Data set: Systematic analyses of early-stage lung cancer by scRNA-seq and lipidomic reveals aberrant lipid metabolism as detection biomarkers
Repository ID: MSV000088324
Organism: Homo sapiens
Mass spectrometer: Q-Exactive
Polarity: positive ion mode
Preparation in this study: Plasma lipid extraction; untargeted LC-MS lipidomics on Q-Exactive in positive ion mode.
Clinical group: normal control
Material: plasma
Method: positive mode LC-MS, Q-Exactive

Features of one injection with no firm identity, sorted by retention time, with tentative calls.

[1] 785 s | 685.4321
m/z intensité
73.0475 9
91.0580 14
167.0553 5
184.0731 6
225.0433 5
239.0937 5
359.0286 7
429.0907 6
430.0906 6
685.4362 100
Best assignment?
Likely siloxane background ion.

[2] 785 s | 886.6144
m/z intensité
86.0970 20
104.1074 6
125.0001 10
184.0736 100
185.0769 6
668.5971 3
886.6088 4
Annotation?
Ion C48H89NO11P+, likely [M+H]+ of C48H88NO11P; structure open. Likely class: Glycerophospholipids. A better scan would help confirm this.
Peak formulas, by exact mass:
125.0001 C2H6O4P+
104.1074 C5H14NO+
86.0970 C5H12N+
Possible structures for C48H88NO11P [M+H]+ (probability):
CCCCCC=CCC(O)C(O)CCCCCCCC(=O)OCC(COP(=O)([O-])OCC[N+](C)(C)C)OC(=O)CCCCCCCCCCc1oc(CCCCC)c(C)c1C, p=0.05
CCCCCC=CCC=CCCCCCCCCCC(=O)OC(COC(=O)CCCCCCC1C(O)CC(O)C1C=CC(O)CCCCC)COP(=O)([O-])OCC[N+](C)(C)C, p=0.04
CCCCCC=CCC=CCCCCCCCCCC(=O)OCC(COP(=O)([O-])OCC[N+](C)(C)C)OC(=O)CCCCCCC1C(O)CC(O)C1C=CC(O)CCCCC, p=0.04
CCCCCC=CCC(O)C(O)CCCCCCCC(=O)OC(COC(=O)CCCCCCCCCCc1oc(CCCCC)c(C)c1C)COP(=O)([O-])OCC[N+](C)(C)C, p=0.03
not listed, p=0.84

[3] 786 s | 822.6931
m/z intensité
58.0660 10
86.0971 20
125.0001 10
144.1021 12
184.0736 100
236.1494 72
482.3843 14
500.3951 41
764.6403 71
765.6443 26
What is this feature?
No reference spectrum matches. Formula: undetermined. Small ions: 86.0971 C5H12N+, 58.0660 C3H8N+.

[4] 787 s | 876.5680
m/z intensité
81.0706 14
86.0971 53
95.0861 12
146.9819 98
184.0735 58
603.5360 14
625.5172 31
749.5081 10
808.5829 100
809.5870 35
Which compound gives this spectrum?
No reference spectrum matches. Formula: undetermined. Small ions: 95.0861 C7H11+, 86.0971 C5H12N+, 81.0706 C6H9+.

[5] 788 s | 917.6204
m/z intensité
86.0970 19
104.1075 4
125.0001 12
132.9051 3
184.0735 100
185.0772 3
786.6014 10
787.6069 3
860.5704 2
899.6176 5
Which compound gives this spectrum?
Ion C48H90N2O12P+, likely [M+H]+ of C48H89N2O12P; structure open. Likely class: Glycerophospholipids.
Peak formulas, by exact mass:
899.6176 C48H88N2O11P+
786.6014 C44H85NO8P+
125.0001 C2H6O4P+
86.0970 C5H12N+
Possible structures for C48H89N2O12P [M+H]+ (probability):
CCCCCC(O)C=CC1C(O)CC(O)C1CC(=O)CCCCC(=O)OC(COC(=O)CCCCCCCCCC=CCCCCCCCCN)COP(=O)([O-])OCC[N+](C)(C)C (in silico), p=0.10
not listed, p=0.90

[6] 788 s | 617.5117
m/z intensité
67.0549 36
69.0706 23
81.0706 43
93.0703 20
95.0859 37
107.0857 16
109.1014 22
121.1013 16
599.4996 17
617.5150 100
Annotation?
Ion formula probably C39H69O5+.
Peak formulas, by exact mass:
617.5150 C39H69O5+ (precursor)
121.1013 C9H13+
109.1014 C8H13+
107.0857 C8H11+
95.0859 C7H11+
93.0703 C7H9+
81.0706 C6H9+
69.0706 C5H9+
67.0549 C5H7+

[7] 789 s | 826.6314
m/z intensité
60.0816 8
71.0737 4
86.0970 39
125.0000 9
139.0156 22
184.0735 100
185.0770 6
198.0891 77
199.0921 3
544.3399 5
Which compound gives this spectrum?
Ion formula probably C47H89NO8P+. Likely class: Glycerophospholipids.
Peak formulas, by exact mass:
544.3399 C28H51NO7P+
198.0891 C6H17NO4P+
139.0156 C3H8O4P+
125.0000 C2H6O4P+
86.0970 C5H12N+
60.0816 C3H10N+

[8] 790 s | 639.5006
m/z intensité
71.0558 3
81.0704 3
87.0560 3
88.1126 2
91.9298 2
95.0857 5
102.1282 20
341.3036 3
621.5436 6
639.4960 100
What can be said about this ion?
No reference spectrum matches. Formula: undetermined. Small ions: 102.1282 C6H16N+, 95.0857 C7H11+, 88.1126 C5H14N+, 87.0560 C3H7N2O+, 81.0704 C6H9+.
